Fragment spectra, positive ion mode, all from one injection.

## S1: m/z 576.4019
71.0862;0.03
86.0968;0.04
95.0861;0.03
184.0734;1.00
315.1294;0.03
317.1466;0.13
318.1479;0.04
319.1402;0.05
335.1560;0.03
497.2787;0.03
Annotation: Likely the lipid LPC 22:2 (C30H58NO7P, [M+H]+). It comes off at 1989 s.
Peak assignments: 86.0968 C5H12N+; 184.0734 C5H15NO4P+

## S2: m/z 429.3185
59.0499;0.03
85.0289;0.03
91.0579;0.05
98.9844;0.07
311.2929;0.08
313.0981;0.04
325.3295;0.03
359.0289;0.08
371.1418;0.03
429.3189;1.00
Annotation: Low-mass fragments fit 85.0289 C4H5O2+. No confident formula. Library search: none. It comes off at 1773 s.

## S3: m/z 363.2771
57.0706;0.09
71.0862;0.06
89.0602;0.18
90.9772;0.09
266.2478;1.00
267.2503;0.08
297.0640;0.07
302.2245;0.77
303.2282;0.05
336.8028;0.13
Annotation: Low-mass fragments fit 89.0602 C4H9O2+, 71.0862 C5H11+. Possible markers: 89.0602 (polyethylene glycol unit). No confident formula. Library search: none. It comes off at 1939 s.

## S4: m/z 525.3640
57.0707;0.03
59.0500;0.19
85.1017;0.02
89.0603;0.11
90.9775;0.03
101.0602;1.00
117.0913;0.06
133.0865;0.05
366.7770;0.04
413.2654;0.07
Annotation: C26H53O10+; most likely C26H52O10 as [M+H]+. No structure assigned. It comes off at 2152 s.
Ranked candidates for C26H52O10 [M+H]+: CC(=O)OCC(C)OCC(C)OCC(C)OCC(C)OCC(C)OCC(C)OCC(C)OCC(C)O (in silico) (7%); CC(=O)OC(C)COC(C)COC(C)COC(C)COC(C)COC(C)COC(C)COC(C)CO (in silico) (5%); CC(=O)OCCCOCCCOCCCOCCCOCCCOCCCOCCCOCCCO (4%); none of these (84%)
Peak assignments: 59.0500 C3H7O+; 89.0603 C4H9O2+; 101.0602 C5H9O2+; 117.0913 C6H13O2+; 133.0865 C6H13O3+

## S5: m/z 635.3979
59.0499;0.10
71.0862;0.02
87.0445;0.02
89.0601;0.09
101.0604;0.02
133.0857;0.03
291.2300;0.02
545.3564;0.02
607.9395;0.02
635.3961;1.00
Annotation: Low-mass fragments fit 101.0604 C5H9O2+, 89.0601 C4H9O2+, 87.0445 C4H7O2+, 71.0862 C5H11+. Possible markers: 89.0601 (polyethylene glycol unit). No confident formula. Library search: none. It comes off at 2085 s.

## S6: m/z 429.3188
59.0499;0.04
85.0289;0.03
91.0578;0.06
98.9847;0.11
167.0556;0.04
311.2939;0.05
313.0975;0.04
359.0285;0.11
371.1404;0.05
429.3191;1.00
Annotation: Low-mass fragments fit 85.0289 C4H5O2+. No confident formula. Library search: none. It comes off at 1812 s.

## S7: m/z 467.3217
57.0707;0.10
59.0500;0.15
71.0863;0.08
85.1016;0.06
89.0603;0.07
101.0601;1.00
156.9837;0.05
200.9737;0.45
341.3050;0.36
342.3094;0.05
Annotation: C23H47O9+; most likely C23H46O9 as [M+H]+. No structure assigned. It comes off at 2108 s.
Ranked candidates for C23H46O9 [M+H]+: CC(=O)OC(C)COC(C)COC(C)COC(C)COC(C)COC(C)COC(C)CO (in silico) (10%); CC(=O)OCC(C)OCC(C)OCC(C)OCC(C)OCC(C)OCC(C)OCC(C)O (in silico) (4%); none of these (86%)
Peak assignments: 57.0707 C4H9+; 59.0500 C3H7O+; 71.0863 C5H11+; 85.1016 C6H13+; 89.0603 C4H9O2+; 101.0601 C5H9O2+

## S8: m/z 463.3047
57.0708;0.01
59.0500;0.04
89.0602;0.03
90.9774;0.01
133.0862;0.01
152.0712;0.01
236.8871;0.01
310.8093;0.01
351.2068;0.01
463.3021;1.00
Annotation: Low-mass fragments fit 152.0712 C8H10NO2+, 133.0862 C6H13O3+, 89.0602 C4H9O2+. Possible markers: 133.0862 (polyethylene glycol unit), 89.0602 (polyethylene glycol unit). No confident formula. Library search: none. It comes off at 1871 s.

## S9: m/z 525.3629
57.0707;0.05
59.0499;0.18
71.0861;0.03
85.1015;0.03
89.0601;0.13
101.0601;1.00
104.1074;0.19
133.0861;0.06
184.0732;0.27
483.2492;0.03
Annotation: C26H53O10+; most likely C26H52O10 as [M+H]+. No structure assigned. It comes off at 1946 s.
Ranked candidates for C26H52O10 [M+H]+: CC(=O)OCC(C)OCC(C)OCC(C)OCC(C)OCC(C)OCC(C)OCC(C)OCC(C)O (in silico) (7%); CC(=O)OC(C)COC(C)COC(C)COC(C)COC(C)COC(C)COC(C)COC(C)CO (in silico) (5%); CC(=O)OCCCOCCCOCCCOCCCOCCCOCCCOCCCOCCCO (4%); none of these (84%)
Peak assignments: 57.0707 C4H9+; 59.0499 C3H7O+; 89.0601 C4H9O2+; 101.0601 C5H9O2+; 133.0861 C6H13O3+; 184.0732 C9H12O4+•

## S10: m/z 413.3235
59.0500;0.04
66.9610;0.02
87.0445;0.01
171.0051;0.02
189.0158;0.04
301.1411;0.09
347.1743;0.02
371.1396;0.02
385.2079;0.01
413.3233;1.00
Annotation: Low-mass fragments fit 87.0445 C4H7O2+. No confident formula. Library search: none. It comes off at 2035 s.

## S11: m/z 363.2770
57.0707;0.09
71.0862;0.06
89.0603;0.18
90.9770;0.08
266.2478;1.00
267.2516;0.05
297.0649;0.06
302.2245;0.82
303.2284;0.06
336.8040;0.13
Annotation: Low-mass fragments fit 89.0603 C4H9O2+, 71.0862 C5H11+. Possible markers: 89.0603 (polyethylene glycol unit). No confident formula. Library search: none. It comes off at 2025 s.

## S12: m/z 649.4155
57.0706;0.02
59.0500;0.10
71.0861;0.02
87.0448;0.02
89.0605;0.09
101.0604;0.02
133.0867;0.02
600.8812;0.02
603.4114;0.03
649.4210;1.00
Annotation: Neutral losses: CH2O2 to 603.4114. Low-mass fragments fit 133.0867 C6H13O3+, 101.0604 C5H9O2+, 89.0605 C4H9O2+, 87.0448 C4H7O2+, 71.0861 C5H11+. Possible markers: 133.0867 (polyethylene glycol unit), 89.0605 (polyethylene glycol unit). No confident formula. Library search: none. It comes off at 2218 s.

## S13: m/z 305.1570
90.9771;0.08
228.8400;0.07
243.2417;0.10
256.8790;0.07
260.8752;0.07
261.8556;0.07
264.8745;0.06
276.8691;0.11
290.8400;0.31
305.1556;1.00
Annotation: No confident formula. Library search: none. It comes off at 2132 s.

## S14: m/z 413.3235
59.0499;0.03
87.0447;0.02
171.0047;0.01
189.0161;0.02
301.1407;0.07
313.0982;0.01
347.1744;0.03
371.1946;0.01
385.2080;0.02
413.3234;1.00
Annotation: Low-mass fragments fit 87.0447 C4H7O2+. No confident formula. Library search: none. It comes off at 1943 s.

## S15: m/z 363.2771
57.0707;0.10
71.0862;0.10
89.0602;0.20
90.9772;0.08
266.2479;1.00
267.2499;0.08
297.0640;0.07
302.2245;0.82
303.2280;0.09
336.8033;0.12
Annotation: Low-mass fragments fit 89.0602 C4H9O2+, 71.0862 C5H11+. Possible markers: 89.0602 (polyethylene glycol unit). No confident formula. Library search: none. It comes off at 1904 s.

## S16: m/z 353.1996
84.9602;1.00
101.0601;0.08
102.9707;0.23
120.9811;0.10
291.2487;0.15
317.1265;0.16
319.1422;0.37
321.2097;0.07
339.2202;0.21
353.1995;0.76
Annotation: Low-mass fragments fit 101.0601 C5H9O2+. No confident formula. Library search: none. It comes off at 2066 s.

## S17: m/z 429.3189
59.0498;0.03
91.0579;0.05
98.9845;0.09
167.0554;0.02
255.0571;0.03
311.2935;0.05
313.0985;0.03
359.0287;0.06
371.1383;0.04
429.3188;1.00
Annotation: Low-mass fragments fit 59.0498 C3H7O+. No confident formula. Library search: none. It comes off at 1898 s.

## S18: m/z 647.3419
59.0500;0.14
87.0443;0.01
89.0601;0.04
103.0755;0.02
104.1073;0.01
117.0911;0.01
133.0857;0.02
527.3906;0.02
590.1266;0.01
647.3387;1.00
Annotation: Low-mass fragments fit 117.0911 C6H13O2+, 104.1073 C5H14NO+, 103.0755 C5H11O2+, 89.0601 C4H9O2+, 87.0443 C4H7O2+. Possible markers: 89.0601 (polyethylene glycol unit). No confident formula. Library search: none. It comes off at 2146 s.

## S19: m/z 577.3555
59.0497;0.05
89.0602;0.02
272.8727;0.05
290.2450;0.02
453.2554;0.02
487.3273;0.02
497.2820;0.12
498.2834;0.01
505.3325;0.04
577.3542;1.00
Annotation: Low-mass fragments fit 89.0602 C4H9O2+, 59.0497 C3H7O+. Possible markers: 89.0602 (polyethylene glycol unit). No confident formula. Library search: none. It comes off at 1753 s.

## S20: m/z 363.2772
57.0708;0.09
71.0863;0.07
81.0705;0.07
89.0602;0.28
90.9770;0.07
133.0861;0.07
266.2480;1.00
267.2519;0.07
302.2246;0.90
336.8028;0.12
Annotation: Low-mass fragments fit 133.0861 C6H13O3+, 89.0602 C4H9O2+, 81.0705 C6H9+, 71.0863 C5H11+. Possible markers: 89.0602 (polyethylene glycol unit). No confident formula. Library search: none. It comes off at 1742 s.

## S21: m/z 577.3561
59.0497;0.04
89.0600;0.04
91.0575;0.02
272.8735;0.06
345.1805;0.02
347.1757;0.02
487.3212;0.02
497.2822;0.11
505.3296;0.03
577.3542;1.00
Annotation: Low-mass fragments fit 89.0600 C4H9O2+, 59.0497 C3H7O+. Possible markers: 89.0600 (polyethylene glycol unit). No confident formula. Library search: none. It comes off at 1807 s.

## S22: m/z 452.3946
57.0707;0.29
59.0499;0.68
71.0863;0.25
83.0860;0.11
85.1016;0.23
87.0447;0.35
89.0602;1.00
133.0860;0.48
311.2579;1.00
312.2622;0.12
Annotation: C24H54NO6+; most likely C24H50O6 as [M+NH4]+. No structure assigned. It comes off at 1874 s.
Ranked candidates for C24H50O6 [M+NH4]+: CCCCCCCCCCCCCCOCCOCCOCCOCCOCCO (43%); none of these (57%)
Peak assignments: 57.0707 C4H9+; 59.0499 C3H7O+; 71.0863 C5H11+; 83.0860 C6H11+; 85.1016 C6H13+; 87.0447 C4H7O2+

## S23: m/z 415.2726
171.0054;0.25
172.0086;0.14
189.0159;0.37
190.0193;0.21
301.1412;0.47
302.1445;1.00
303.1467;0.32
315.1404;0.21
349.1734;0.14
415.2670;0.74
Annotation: No confident formula. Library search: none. It comes off at 2157 s.

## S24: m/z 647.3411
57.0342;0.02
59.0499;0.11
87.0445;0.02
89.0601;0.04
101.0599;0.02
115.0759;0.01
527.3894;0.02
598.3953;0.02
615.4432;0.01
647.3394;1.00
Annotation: Low-mass fragments fit 115.0759 C6H11O2+, 101.0599 C5H9O2+, 89.0601 C4H9O2+, 87.0445 C4H7O2+. Possible markers: 89.0601 (polyethylene glycol unit). No confident formula. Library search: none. It comes off at 2209 s.

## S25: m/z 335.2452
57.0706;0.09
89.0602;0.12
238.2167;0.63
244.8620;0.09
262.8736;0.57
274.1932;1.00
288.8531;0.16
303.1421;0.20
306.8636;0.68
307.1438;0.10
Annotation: Low-mass fragments fit 89.0602 C4H9O2+. No confident formula. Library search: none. It comes off at 2090 s.

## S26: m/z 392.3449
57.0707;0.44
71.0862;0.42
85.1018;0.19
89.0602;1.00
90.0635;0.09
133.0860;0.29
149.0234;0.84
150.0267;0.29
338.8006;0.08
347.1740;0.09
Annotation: Tentatively 2-[2-[2-(2-tetradecoxyethoxy)ethoxy]ethoxy]ethanol, CCCCCCCCCCCCCCOCCOCCOCCOCCO or a related isomer (C22H46O5, [M+H]+). The selected precursor is its M+1 isotope peak. It comes off at 1770 s.

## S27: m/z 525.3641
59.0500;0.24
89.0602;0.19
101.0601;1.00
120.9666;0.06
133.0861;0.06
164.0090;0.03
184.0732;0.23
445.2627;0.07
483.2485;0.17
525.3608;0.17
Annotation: C26H53O10+; most likely C26H52O10 as [M+H]+. No structure assigned. It comes off at 1767 s.
Ranked candidates for C26H52O10 [M+H]+: CC(=O)OCC(C)OCC(C)OCC(C)OCC(C)OCC(C)OCC(C)OCC(C)OCC(C)O (in silico) (7%); CC(=O)OC(C)COC(C)COC(C)COC(C)COC(C)COC(C)COC(C)COC(C)CO (in silico) (5%); CC(=O)OCCCOCCCOCCCOCCCOCCCOCCCOCCCOCCCO (4%); none of these (84%)
Peak assignments: 59.0500 C3H7O+; 89.0602 C4H9O2+; 101.0601 C5H9O2+; 133.0861 C6H13O3+; 184.0732 C9H12O4+•; 525.3608 C26H53O10+ precursor

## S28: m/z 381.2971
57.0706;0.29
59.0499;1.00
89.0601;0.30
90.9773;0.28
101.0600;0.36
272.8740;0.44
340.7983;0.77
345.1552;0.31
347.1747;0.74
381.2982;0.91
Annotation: C21H42NaO4+; most likely C21H42O4 as [M+Na]+. No structure assigned. It comes off at 2116 s.
Peak assignments: 57.0706 C4H9+; 59.0499 C3H7O+; 101.0600 C5H9O2+; 381.2982 C21H42NaO4+ precursor

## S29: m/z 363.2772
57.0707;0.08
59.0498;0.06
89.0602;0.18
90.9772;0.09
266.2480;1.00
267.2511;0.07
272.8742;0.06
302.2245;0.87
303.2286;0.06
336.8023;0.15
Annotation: Low-mass fragments fit 89.0602 C4H9O2+, 59.0498 C3H7O+. Possible markers: 89.0602 (polyethylene glycol unit). No confident formula. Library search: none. It comes off at 2087 s.

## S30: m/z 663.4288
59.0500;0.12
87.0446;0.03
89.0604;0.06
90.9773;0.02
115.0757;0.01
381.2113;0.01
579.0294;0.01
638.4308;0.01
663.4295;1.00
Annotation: Low-mass fragments fit 115.0757 C6H11O2+, 89.0604 C4H9O2+, 87.0446 C4H7O2+. Possible markers: 89.0604 (polyethylene glycol unit). No confident formula. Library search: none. It comes off at 2270 s.

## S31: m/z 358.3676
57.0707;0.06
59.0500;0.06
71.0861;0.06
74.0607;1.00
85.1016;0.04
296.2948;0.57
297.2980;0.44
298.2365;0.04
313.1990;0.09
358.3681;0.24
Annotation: C22H48NO2+; most likely C22H47NO2 as [M+H]+. No structure assigned. It comes off at 1850 s.

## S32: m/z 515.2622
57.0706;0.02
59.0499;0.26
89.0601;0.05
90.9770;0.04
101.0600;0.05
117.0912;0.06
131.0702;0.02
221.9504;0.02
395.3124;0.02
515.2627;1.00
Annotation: Low-mass fragments fit 131.0702 C6H11O3+, 117.0912 C6H13O2+, 101.0600 C5H9O2+, 89.0601 C4H9O2+. Possible markers: 89.0601 (polyethylene glycol unit). No confident formula. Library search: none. It comes off at 2129 s.

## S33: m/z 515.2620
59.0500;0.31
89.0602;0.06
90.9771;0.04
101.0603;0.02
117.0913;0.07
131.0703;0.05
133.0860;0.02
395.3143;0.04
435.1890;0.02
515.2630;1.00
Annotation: Low-mass fragments fit 133.0860 C6H13O3+, 131.0703 C6H11O3+, 117.0913 C6H13O2+, 101.0603 C5H9O2+, 89.0602 C4H9O2+. Possible markers: 89.0602 (polyethylene glycol unit). No confident formula. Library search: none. It comes off at 2239 s.

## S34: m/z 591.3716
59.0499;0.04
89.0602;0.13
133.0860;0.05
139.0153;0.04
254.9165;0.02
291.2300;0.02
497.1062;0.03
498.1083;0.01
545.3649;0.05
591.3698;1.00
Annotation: Low-mass fragments fit 133.0860 C6H13O3+, 89.0602 C4H9O2+. Possible markers: 133.0860 (polyethylene glycol unit), 89.0602 (polyethylene glycol unit). No confident formula. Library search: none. It comes off at 1796 s.

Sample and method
Sample origin: Bathymodiolus gladius
MS platform: Q Exactive
Preparation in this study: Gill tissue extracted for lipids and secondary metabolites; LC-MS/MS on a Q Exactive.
Material: gill tissue
Data set: Bathymodiolus comp
